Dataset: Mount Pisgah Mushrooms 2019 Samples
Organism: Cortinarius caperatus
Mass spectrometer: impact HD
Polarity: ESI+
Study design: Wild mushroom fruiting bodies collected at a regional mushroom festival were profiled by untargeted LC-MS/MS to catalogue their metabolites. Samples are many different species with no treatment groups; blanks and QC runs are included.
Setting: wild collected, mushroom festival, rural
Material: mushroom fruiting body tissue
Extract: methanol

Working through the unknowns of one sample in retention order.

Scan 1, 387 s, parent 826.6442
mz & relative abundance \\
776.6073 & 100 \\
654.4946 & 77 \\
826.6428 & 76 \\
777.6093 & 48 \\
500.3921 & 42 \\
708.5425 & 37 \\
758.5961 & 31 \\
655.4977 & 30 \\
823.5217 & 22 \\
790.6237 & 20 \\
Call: Precursor loses 2 H2O to 790.6237.

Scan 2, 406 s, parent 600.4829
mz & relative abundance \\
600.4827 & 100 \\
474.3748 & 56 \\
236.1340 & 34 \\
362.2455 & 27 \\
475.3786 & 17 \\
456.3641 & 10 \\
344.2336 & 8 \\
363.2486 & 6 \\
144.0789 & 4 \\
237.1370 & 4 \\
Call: Tentative composition C34H66NO7+.

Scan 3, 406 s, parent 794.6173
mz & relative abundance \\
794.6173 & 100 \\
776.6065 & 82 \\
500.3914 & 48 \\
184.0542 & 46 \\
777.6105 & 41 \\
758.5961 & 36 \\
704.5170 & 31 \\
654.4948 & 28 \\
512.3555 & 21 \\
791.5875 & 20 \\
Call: Precursor loses H2O to 776.6065, 2 H2O to 758.5961.

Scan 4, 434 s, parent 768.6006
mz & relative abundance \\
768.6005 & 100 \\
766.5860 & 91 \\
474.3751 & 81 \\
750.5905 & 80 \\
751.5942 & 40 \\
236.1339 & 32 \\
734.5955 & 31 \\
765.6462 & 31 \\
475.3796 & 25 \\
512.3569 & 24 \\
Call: Precursor loses H2O to 750.5905.

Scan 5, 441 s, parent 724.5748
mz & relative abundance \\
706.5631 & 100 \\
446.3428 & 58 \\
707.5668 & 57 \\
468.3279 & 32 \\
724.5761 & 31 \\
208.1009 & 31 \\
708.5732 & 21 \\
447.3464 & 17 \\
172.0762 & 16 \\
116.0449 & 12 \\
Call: Tentative composition C42H78NO8+. Another ion of the same compound would help confirm this.

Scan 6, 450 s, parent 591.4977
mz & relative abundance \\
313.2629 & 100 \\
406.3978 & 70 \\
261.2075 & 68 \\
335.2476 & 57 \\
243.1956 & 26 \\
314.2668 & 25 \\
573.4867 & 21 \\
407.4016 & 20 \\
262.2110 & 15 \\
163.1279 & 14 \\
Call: Precursor loses H2O to 573.4867.

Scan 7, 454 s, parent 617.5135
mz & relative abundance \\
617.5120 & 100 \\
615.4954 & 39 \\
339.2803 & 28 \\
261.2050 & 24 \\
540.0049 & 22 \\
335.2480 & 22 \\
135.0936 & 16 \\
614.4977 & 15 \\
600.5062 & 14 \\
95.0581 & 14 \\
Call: Not annotated.

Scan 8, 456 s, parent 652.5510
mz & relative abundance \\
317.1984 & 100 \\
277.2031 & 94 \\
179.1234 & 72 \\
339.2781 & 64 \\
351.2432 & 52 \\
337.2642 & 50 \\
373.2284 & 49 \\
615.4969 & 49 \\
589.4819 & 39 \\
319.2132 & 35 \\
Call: Not annotated.

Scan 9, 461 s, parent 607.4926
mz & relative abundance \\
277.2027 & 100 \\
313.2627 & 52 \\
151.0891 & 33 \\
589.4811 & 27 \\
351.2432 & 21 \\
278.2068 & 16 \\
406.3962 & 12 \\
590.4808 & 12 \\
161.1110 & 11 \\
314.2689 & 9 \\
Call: Precursor loses H2O to 589.4811.

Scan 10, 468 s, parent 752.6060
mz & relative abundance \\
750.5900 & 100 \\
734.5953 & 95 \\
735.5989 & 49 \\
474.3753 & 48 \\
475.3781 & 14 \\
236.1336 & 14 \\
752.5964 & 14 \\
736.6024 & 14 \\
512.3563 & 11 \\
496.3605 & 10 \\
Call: Tentative composition C44H82NO8+. This spectrum alone may not be enough to confirm it.

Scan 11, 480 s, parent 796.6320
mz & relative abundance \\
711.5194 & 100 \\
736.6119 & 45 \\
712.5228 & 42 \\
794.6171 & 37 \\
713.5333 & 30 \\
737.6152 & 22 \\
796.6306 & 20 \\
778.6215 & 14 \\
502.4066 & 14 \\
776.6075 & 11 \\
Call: Precursor loses H2O to 778.6215, C2H4O2 to 736.6119.

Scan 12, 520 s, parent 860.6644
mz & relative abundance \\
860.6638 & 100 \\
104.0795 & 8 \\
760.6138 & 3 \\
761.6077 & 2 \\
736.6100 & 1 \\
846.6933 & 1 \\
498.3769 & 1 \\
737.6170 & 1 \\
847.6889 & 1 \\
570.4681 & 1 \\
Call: Tentative composition C49H91NNaO9+. Another ion of the same compound would help confirm this.

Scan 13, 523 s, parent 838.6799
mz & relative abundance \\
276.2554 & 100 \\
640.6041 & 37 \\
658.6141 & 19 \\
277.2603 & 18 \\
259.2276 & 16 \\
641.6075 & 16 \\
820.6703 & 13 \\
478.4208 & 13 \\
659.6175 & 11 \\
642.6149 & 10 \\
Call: Tentative composition C49H92NO9+.

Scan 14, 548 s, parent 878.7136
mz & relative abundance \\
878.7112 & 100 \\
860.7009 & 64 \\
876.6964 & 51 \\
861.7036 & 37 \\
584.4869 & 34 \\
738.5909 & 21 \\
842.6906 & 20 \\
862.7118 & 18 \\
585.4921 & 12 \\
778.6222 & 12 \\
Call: Precursor loses H2O to 860.7009, 2 H2O to 842.6906.

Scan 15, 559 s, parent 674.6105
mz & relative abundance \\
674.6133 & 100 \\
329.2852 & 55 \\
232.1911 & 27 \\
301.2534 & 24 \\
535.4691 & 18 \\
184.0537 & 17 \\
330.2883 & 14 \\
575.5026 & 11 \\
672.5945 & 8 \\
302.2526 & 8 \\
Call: Unassigned.
